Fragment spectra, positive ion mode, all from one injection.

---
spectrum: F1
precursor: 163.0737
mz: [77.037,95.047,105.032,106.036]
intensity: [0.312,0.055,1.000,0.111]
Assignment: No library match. Candidate ion formulas, none certain: C10H11O2+ 0.38. Elutes at 6.4 min.

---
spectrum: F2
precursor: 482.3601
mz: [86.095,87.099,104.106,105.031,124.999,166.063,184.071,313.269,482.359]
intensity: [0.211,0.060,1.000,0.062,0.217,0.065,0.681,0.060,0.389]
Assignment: Tentatively the lipid LPC O-16:0 (C24H52NO6P, [M+H]+). This scan alone may not settle the call. Elutes at 6.5 min.
Peak assignments: 482.359 precursor; 166.063 C5H13NO3P+; 124.999 C2H6O4P+; 104.106 C5H14NO+; 86.095 C5H12N+

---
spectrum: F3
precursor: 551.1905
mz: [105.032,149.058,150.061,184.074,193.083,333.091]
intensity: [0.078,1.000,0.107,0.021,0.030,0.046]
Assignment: Composition C30H31O10+; not identified further. This scan alone may not settle the call. Much of the strong signal is not assigned to this ion. Elutes at 6.5 min.

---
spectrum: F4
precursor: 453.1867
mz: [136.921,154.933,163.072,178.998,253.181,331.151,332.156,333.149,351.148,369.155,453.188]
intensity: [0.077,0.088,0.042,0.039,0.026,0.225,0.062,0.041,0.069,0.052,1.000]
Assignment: Best ion formula, uncertain: C24H30NaO7+. Elutes at 6.5 min.
Peak assignments: 453.188 precursor; 351.148 C18H23O7+; 163.072 C8H12NaO2+
Candidates for C24H30O7 [M+Na]+, with the chance of each: CC(=O)OCC1(C)CCC(O)C2(C)C3COC(=O)C3CC(OC(=O)c3ccccc3)C12: 0.16; not listed: 0.84

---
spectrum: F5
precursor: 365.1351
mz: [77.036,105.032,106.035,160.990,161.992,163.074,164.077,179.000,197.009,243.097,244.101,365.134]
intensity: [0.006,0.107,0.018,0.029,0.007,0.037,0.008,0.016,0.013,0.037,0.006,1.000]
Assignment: [M+Na]+ of C20H22O5; best candidate, uncertain: Di(propylene glycol) dibenzoate, CC(COCC(C)OC(=O)c1ccccc1)OC(=O)c1ccccc1. Class: Benzene and substituted derivatives. Elutes at 6.6 min.
Peak assignments: 365.134 precursor; 243.097 C13H16NaO3+; 163.074 C8H12NaO2+
Candidates for C20H22O5 [M+Na]+, with the chance of each: Di(propylene glycol) dibenzoate, CC(COCC(C)OC(=O)c1ccccc1)OC(=O)c1ccccc1: 0.54; 2-(2-benzoyloxypropoxy)propyl benzoate, CC(COC(=O)c1ccccc1)OCC(C)OC(=O)c1ccccc1: 0.16; 2-(1-benzoyloxypropan-2-yloxy)propyl benzoate, CC(COC(=O)c1ccccc1)OC(C)COC(=O)c1ccccc1: 0.07; not listed: 0.23

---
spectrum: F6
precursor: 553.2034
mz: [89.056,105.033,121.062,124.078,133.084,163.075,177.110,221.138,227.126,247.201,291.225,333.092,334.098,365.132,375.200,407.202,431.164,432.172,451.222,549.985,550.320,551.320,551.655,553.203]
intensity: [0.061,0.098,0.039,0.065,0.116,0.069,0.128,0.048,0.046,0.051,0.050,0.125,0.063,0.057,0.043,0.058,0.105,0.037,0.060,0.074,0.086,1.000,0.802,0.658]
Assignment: Best ion formula, uncertain: C28H34NaO10+. This scan alone may not settle the call. Much of the strong signal is not assigned to this ion. Elutes at 6.6 min.

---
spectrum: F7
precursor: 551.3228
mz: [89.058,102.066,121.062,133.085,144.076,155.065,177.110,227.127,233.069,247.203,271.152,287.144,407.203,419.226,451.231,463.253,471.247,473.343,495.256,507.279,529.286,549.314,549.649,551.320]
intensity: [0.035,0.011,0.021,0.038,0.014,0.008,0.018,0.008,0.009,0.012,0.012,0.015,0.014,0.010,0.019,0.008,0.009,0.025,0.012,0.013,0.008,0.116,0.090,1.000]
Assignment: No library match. No confident formula. Mass differences fit C4H8 to 495.256. Fragments with one fitting formula: 89.058 C4H9O2+. Elutes at 6.7 min.

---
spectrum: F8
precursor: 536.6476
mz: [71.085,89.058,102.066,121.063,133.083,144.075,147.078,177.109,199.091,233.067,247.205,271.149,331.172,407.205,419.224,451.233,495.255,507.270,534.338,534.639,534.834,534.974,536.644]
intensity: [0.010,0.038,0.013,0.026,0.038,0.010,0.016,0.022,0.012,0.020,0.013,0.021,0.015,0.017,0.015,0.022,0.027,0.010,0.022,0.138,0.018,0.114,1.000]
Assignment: Likely inorganic or metal-containing ion. This scan alone may not settle the call. Elutes at 6.7 min.

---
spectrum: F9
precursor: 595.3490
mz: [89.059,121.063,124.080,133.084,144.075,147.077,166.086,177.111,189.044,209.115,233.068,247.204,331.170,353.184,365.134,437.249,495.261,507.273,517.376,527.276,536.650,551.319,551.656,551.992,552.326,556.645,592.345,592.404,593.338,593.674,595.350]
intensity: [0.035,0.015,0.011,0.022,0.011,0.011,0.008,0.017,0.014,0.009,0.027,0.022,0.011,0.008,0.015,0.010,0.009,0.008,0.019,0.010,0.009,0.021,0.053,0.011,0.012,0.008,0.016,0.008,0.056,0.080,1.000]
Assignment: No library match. No confident formula. Fragments with one fitting formula: 144.075 C5H10N3O2+, 89.059 C4H9O2+. Elutes at 6.7 min.

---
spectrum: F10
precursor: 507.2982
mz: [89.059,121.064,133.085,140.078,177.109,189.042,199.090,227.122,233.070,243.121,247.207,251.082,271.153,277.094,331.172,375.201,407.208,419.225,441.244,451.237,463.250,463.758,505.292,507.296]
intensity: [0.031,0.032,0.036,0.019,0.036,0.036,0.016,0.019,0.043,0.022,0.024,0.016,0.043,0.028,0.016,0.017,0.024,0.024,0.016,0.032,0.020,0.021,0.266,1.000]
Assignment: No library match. No confident formula. Mass differences fit C4H8 to 451.237. Fragments with one fitting formula: 89.059 C4H9O2+. Elutes at 6.7 min.

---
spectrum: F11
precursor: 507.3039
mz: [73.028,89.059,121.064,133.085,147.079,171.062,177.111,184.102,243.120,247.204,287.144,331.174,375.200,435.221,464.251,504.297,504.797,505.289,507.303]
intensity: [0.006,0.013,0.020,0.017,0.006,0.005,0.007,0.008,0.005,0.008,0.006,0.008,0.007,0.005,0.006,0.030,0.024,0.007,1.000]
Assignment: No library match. No confident formula. Fragments with one fitting formula: 89.059 C4H9O2+, 73.028 C3H5O2+. Elutes at 6.8 min.

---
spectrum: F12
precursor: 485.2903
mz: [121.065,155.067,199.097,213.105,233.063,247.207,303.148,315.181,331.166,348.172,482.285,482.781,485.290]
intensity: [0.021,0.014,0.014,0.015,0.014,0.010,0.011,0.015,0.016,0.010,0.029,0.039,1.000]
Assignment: Best ion formula, uncertain: C22H46O9P+. This scan alone may not settle the call. Elutes at 6.8 min.

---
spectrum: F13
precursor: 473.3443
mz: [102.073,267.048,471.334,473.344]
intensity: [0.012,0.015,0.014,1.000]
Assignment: Best ion formula, uncertain: C24H50NaO7+. This scan alone may not settle the call. Elutes at 6.9 min.

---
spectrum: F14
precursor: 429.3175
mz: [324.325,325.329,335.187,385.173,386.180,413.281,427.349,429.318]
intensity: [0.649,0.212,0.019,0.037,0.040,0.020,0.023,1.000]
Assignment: Best ion formula, uncertain: C22H46NaO6+. This scan alone may not settle the call. Elutes at 6.9 min.

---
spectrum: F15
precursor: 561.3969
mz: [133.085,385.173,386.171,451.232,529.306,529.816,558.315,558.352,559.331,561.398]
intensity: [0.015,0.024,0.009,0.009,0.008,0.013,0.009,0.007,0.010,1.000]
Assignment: Best ion formula, uncertain: C28H58NaO9+. This scan alone may not settle the call. Elutes at 6.9 min.

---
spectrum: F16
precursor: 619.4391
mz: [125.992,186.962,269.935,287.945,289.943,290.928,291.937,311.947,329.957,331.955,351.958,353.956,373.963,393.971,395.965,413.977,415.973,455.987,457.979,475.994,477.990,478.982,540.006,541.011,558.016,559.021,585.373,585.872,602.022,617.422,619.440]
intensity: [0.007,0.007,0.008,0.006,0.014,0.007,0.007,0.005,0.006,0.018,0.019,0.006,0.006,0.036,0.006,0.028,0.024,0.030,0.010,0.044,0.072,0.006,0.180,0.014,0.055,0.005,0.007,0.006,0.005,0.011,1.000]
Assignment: Best ion formula, uncertain: C31H64NaO10+. This ion alone may not settle the call. Elutes at 7.0 min.

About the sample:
Organism or sample type: Homo sapiens
MS platform: maXis
Study design: Pregnant participants took a probiotic supplement intended to promote a vaginal microbiome associated with lower risk of spontaneous preterm birth. Vaginal swabs, rectal swabs and urine were collected before and after supplementation and profiled by untargeted LC-MS/MS.
Treatment: after probiotic supplement
Method: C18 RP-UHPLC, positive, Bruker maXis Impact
Material: vaginal swab
Clinical group: pregnant
Study: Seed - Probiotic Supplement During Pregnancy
